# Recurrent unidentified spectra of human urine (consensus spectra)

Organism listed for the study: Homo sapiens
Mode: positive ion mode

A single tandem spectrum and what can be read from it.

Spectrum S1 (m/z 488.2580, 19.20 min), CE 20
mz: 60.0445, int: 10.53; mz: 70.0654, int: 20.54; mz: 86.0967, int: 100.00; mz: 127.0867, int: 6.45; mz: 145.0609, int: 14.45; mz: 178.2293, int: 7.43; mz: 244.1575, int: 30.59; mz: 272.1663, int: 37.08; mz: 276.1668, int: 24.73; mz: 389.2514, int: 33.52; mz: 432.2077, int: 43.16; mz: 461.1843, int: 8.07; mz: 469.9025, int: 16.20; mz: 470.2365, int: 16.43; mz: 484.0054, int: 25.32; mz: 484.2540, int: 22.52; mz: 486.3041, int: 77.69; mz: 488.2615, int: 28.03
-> Tentative composition C27H31FN7O+.
